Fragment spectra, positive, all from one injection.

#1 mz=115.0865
42.034 100 C2H4N+ loss of C3H7NO
44.013 22 CH2NO+ loss of C4H9N
74.059 21
Annotation?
Likely formula C5H10N2O ([M+H]+, ion C5H11N2O+). This scan alone may not settle the call. Confidence 0.72. Retention 11.7 min.

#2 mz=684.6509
60.044 11 C2H6NO+
264.267 5 C18H34N+
282.280 18
300.290 6 C18H38NO2+
318.298 4
384.386 5
426.392 6 C26H52NO3+
648.626 14 C42H82NO3+ loss of 2 H2O
666.639 100 C42H84NO4+ loss of H2O
667.637 5
684.648 62 precursor
Which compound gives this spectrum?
Tentatively the lipid Cer 42:0;O4 (C42H85NO5, [M+H]+). Confidence 0.57. Retention 11.3 min.

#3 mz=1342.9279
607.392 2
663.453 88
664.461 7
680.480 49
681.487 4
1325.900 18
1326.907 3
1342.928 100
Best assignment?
Tentative composition C84H130NO8P2+. Another ion of the same compound would help confirm this. Much of the strong signal is not assigned to this ion. Retention 11.1 min.

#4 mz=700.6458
60.044 4 C2H6NO+
264.268 5 C18H34N+
282.279 28 C18H36NO+
300.289 8 C18H38NO2+
424.377 3
442.392 5
634.609 3
646.611 7 C42H80NO3+ loss of 3 H2O
664.624 26 C42H82NO4+ loss of 2 H2O
682.634 100 C42H84NO5+ loss of H2O
682.953 2
683.636 7
700.644 87 precursor
What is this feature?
Tentatively the lipid Cer 42:0;O5 (C42H85NO6, [M+H]+). Confidence 0.60. Retention 11.1 min.

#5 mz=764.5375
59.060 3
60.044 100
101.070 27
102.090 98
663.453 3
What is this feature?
Low-mass fragments fit 101.070 C4H9N2O+, 60.044 C2H6NO+. Retention 11.1 min.

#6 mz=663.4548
383.144 3
439.204 2
495.265 23 C30H40O4P+
551.326 58 C34H48O4P+
552.322 2
607.391 100 C38H56O4P+ loss of C4H8
608.395 3
663.452 85 precursor
Which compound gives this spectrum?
Likely Tris(2,4-di-tert-butylphenyl)phosphate, CC(C)(C)c1ccc(OP(=O)(Oc2ccc(C(C)(C)C)cc2C(C)(C)C)Oc2ccc(C(C)(C)C)cc2C(C)(C)C)c(C(C)(C)C)c1 (C42H63O4P, [M+H]+). Class: Organic phosphoric acids and derivatives. Confidence 0.78. Retention 11.1 min.
Candidates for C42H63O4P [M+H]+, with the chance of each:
78% Tris(2,4-di-tert-butylphenyl)phosphate, CC(C)(C)c1ccc(OP(=O)(Oc2ccc(C(C)(C)C)cc2C(C)(C)C)Oc2ccc(C(C)(C)C)cc2C(C)(C)C)c(C(C)(C)C)c1
22% other

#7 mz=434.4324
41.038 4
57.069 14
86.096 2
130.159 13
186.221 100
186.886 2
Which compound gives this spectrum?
Low-mass fragments fit 130.159 C8H20N+, 57.069 C4H9+. Retention 11.6 min.

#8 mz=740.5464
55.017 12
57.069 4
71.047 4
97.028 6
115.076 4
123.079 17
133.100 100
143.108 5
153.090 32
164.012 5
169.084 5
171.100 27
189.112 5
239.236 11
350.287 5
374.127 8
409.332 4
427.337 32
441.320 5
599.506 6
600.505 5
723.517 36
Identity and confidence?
Mass differences fit NH3 to 723.517. Low-mass fragments fit 133.100 C10H13+, 55.017 C3H3O+. Retention 11.2 min.

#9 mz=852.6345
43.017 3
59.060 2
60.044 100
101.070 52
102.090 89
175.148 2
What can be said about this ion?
Low-mass fragments fit 101.070 C4H9N2O+, 60.044 C2H6NO+. Retention 11.3 min.

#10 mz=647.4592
57.069 100 C4H9+
133.099 16
147.116 25 C11H15+
159.019 19 C6H8O3P+
291.114 28 C16H20O3P+
347.177 39
348.183 3
348.381 3
385.225 5
403.234 5
423.209 7 C26H32O3P+
441.293 40
441.475 3
441.802 3
442.376 4
442.440 4
446.960 5
479.263 7
591.395 21 C38H56O3P+ loss of C4H8
643.255 4
643.385 4
647.457 91 precursor
What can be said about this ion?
Likely formula C42H63O3P ([M+H]+, ion C42H64O3P+). Class: Benzene and substituted derivatives. Confidence 0.89. Retention 11.4 min.
Candidates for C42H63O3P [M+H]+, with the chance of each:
30% Irgafos 168, CC(C)(C)c1ccc(OP(Oc2ccc(C(C)(C)C)cc2C(C)(C)C)Oc2ccc(C(C)(C)C)cc2C(C)(C)C)c(C(C)(C)C)c1
7% tris(3,5-ditert-butylphenyl) phosphite, CC(C)(C)c1cc(OP(Oc2cc(C(C)(C)C)cc(C(C)(C)C)c2)Oc2cc(C(C)(C)C)cc(C(C)(C)C)c2)cc(C(C)(C)C)c1
63% other

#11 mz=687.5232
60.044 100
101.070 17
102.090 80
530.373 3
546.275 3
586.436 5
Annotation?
Low-mass fragments fit 101.070 C4H9N2O+, 60.044 C2H6NO+. Retention 10.8 min.

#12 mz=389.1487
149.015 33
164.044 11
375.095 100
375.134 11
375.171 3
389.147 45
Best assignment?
The ion is C21H22N2NaO4+. Another ion of the same compound would help confirm this. Much of the strong signal is not assigned to this ion. Retention 10.9 min.

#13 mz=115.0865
42.033 100 C2H4N+ loss of C3H7NO
74.059 24 C3H8NO+ loss of C2H3N
74.276 13
76.996 3
What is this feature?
Likely formula C5H10N2O ([M+H]+, ion C5H11N2O+). This scan alone may not settle the call. Confidence 0.85. Retention 12.1 min.

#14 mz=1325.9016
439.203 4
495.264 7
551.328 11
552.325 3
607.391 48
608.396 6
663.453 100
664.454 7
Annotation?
The ion is C84H127O8P2+. Another ion of the same compound would help confirm this. Much of the strong signal is not assigned to this ion. Retention 11.1 min.

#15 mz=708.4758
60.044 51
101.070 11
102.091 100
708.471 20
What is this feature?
Low-mass fragments fit 101.070 C4H9N2O+, 60.044 C2H6NO+. Retention 10.9 min.

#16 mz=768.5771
69.034 6 C4H5O+
95.049 6 C6H7O+
97.028 6 C5H5O2+
97.064 11 C6H9O+
125.095 6 C8H13O+
133.101 100 C10H13+
153.062 9
153.091 12 C9H13O2+
171.101 21 C9H15O3+
267.270 5
335.183 7 C19H27O5+
419.344 3
437.362 11 C27H49O4+
455.372 19 C27H51O5+
455.513 4
585.450 3
586.453 4
599.430 4 C37H59O6+
603.457 10 C37H63O6+
617.435 6
733.531 4
751.550 74 C47H75O7+ loss of NH3
Which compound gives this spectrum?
Tentative composition C47H78NO7+. This scan alone may not settle the call. Confidence 0.67. Retention 11.3 min.

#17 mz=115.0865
42.033 30 C2H4N+ loss of C3H7NO
74.059 100 C3H8NO+ loss of C2H3N
115.085 53 precursor
What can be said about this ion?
Tentative composition C5H11N2O+. This scan alone may not settle the call. Confidence 0.74. Retention 11.9 min.

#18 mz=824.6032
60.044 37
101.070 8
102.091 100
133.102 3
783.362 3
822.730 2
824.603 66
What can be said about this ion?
Low-mass fragments fit 101.070 C4H9N2O+, 60.044 C2H6NO+. Retention 11.2 min.

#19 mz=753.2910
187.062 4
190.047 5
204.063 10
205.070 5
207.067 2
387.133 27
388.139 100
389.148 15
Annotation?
Ranked ion formulas (unconfirmed): C38H45N2O14+ 0.08. Retention 11.0 min.

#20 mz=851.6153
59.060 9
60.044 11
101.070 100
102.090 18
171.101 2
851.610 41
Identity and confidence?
Low-mass fragments fit 101.070 C4H9N2O+, 60.044 C2H6NO+, 59.060 C2H7N2+. Retention 11.3 min.

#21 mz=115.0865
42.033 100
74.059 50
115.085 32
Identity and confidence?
Tentative composition C5H11N2O+. This scan alone may not settle the call. Retention 11.8 min.

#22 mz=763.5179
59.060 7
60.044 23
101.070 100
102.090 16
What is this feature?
Low-mass fragments fit 101.070 C4H9N2O+, 60.044 C2H6NO+, 59.060 C2H7N2+. Retention 11.1 min.

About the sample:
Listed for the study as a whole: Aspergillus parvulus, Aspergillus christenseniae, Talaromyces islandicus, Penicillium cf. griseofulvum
MS platform: 6545 Q-TOF LC/MS
Dataset: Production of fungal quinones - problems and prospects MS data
